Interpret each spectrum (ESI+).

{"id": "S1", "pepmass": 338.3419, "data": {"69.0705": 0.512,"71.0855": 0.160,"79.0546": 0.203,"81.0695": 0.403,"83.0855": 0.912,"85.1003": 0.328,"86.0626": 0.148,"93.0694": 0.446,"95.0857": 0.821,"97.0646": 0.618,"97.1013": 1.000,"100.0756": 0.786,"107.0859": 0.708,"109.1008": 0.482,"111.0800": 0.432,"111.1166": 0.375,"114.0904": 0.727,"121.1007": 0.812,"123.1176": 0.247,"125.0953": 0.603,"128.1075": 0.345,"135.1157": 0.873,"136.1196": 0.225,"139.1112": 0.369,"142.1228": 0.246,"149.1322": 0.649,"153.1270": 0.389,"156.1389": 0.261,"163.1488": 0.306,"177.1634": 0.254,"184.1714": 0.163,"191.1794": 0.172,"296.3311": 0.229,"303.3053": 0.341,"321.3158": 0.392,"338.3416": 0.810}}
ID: Likely formula C22H43NO ([M+H]+, ion C22H44NO+). Likely class: Fatty Acyls. Confidence 0.96. RT 549 s.
Peak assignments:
m/z 338.3416 C22H44NO+ (precursor)
m/z 321.3158 C22H41O+ (loss of NH3)
m/z 303.3053 C22H39+ (loss of H2O + NH3)
m/z 296.3311 C20H42N+ (loss of C2H2O)
m/z 177.1634 C13H21+ (loss of C9H23NO)
m/z 163.1488 C12H19+ (loss of C10H25NO)
m/z 156.1389 C9H18NO+ (loss of C13H26)
m/z 153.1270 C10H17O+ (loss of C12H27N)
m/z 149.1322 C11H17+ (loss of C11H27NO)
m/z 142.1228 C8H16NO+ (loss of C14H28)
m/z 139.1112 C9H15O+ (loss of C13H29N)
m/z 135.1157 C10H15+
m/z 128.1075 C7H14NO+
m/z 125.0953 C8H13O+
m/z 123.1176 C9H15+
m/z 121.1007 C9H13+
m/z 114.0904 C6H12NO+
m/z 111.1166 C8H15+
m/z 111.0800 C7H11O+
m/z 109.1008 C8H13+
m/z 107.0859 C8H11+
m/z 100.0756 C5H10NO+
m/z 97.1013 C7H13+
m/z 97.0646 C6H9O+
m/z 95.0857 C7H11+
m/z 93.0694 C7H9+
m/z 85.1003 C6H13+
m/z 83.0855 C6H11+
m/z 81.0695 C6H9+
m/z 79.0546 C6H7+
m/z 71.0855 C5H11+
m/z 69.0705 C5H9+

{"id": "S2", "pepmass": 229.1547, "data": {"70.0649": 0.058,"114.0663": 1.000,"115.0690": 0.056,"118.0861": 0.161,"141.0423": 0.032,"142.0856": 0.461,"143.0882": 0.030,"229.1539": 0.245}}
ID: Tentatively Tmap, CC(C(=O)N1CCCC1C(=O)[O-])[N+](C)(C)C (C11H21N2O3, [M]+). This scan alone may not settle the call. Confidence 0.59. RT 16 s.
Peak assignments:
m/z 229.1539 C11H21N2O3+ (precursor)
m/z 142.0856 C7H12NO2+ (loss of C4H9NO)
m/z 118.0861 C5H12NO2+ (loss of C6H9NO)
m/z 70.0649 C4H8N+ (loss of C7H13NO3)
Chance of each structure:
59% Tmap, CC(C(=O)N1CCCC1C(=O)[O-])[N+](C)(C)C as [M]+
3% C[N+](C)(C)CCC(=O)N1CCCC1C(=O)O as [M]+ (in silico)
38% other

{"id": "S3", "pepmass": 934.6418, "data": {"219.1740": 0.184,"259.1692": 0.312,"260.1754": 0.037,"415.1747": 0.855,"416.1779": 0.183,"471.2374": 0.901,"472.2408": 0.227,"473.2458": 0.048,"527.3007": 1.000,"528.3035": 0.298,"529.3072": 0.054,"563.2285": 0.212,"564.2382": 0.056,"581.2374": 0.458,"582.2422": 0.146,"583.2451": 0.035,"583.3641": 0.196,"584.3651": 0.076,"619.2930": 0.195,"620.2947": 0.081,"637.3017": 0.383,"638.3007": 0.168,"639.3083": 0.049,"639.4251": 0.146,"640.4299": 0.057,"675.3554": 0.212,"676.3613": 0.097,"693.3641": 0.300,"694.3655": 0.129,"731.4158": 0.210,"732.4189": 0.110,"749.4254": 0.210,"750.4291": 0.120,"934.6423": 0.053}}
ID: Tentatively CC(C)(C)c1cc(CCC(=O)OCC(CO)(COC(=O)CCc2cc(C(C)(C)C)c(O)c(C(C)(C)C)c2)COC(=O)CCc2cc(C(C)(C)C)c(O)c(C(C)(C)C)c2)cc(C(C)(C)C)c1O (C56H84O10, [M+NH4]+). This scan alone may not settle the call. Confidence 0.64. RT 566 s.
Peak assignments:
m/z 934.6423 C56H88NO10+ (precursor)
m/z 749.4254 C44H61O10+ (loss of C12H27N)
m/z 693.3641 C40H53O10+
m/z 639.4251 C39H59O7+
m/z 637.3017 C36H45O10+
m/z 581.2374 C32H37O10+
m/z 527.3007 C31H43O7+
m/z 471.2374 C27H35O7+
m/z 415.1747 C23H27O7+
m/z 259.1692 C17H23O2+
m/z 219.1740 C15H23O+
Chance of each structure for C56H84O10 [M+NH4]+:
64% CC(C)(C)c1cc(CCC(=O)OCC(CO)(COC(=O)CCc2cc(C(C)(C)C)c(O)c(C(C)(C)C)c2)COC(=O)CCc2cc(C(C)(C)C)c(O)c(C(C)(C)C)c2)cc(C(C)(C)C)c1O
36% other

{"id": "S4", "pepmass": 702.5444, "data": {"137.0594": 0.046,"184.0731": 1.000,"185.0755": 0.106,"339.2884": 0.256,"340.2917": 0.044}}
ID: Tentative composition C39H77NO7P+. Likely class: Glycerophospholipids. Confidence 0.79. RT 500 s.
Peak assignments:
m/z 339.2884 C21H39O3+
m/z 184.0731 C5H15NO4P+
m/z 137.0594 C8H9O2+

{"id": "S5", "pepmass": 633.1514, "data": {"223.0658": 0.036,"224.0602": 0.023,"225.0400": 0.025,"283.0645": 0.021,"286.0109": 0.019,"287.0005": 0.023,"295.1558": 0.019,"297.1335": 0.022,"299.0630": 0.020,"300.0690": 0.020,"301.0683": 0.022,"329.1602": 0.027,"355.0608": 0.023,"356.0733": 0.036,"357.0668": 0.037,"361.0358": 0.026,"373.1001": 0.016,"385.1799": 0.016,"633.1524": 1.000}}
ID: Reads as siloxane background ion. This scan alone may not settle the call. Confidence 0.93. RT 530 s.

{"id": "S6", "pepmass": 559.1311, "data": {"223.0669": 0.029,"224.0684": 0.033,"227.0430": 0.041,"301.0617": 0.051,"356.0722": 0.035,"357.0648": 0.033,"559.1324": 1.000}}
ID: Reads as siloxane background ion. This scan alone may not settle the call. Confidence 0.93. RT 497 s.

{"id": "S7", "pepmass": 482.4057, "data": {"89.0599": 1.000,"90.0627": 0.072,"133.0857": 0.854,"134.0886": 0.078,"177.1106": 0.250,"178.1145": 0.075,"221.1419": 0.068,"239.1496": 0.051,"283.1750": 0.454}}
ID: Likely formula C25H52O7 ([M+NH4]+, ion C25H56NO7+). Likely class: Organooxygen compounds. Confidence 0.88. RT 450 s.
Peak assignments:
m/z 283.1750 C12H27O7+ (loss of C13H29N)
m/z 239.1496 C10H23O6+
Chance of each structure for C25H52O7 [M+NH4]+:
27% CCCCCCCCCCCCCOCCOCCOCCOCCOCCOCCO
8% CCCCCCCCCCCC(C)OCCOCCOCCOCCOCCOCCO (in silico)
65% other

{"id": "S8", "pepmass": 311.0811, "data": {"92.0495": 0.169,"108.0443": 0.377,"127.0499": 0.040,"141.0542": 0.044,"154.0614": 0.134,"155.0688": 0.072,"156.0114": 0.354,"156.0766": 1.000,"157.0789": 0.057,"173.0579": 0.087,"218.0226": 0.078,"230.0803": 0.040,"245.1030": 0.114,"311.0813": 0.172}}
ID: Likely Sulfadimethoxine, COc1cc(NS(=O)(=O)c2ccc(N)cc2)nc(OC)n1 (C12H14N4O4S, [M+H]+). Likely class: Benzene and substituted derivatives. Confidence 0.79. RT 228 s.
Peak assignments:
m/z 311.0813 C12H15N4O4S+ (precursor)
m/z 245.1030 C12H13N4O2+ (loss of H2O2S)
m/z 218.0226 C6H8N3O4S+ (loss of C6H7N)
m/z 156.0766 C6H10N3O2+ (loss of C6H5NO2S)
m/z 156.0114 C6H6NO2S+ (loss of C6H9N3O2)
m/z 155.0688 C8H11O3+ (loss of C4H4N4OS)
m/z 154.0614 C6H8N3O2+ (loss of C6H7NO2S)
m/z 141.0542 C7H9O3+ (loss of C5H6N4OS)
m/z 108.0443 C6H6NO+
m/z 92.0495 C6H6N+
Chance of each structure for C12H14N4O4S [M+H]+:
79% Sulfadimethoxine, COc1cc(NS(=O)(=O)c2ccc(N)cc2)nc(OC)n1
9% sulphamoprine, COc1cc(OC)nc(NS(=O)(=O)c2ccc(N)cc2)n1
5% Sulfadoxine, COc1ncnc(NS(=O)(=O)c2ccc(N)cc2)c1OC
7% other

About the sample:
Mass spectrometer: maXis
Sample metadata: run type: blank
Project: Urine Storage Study 5.16.22
MassIVE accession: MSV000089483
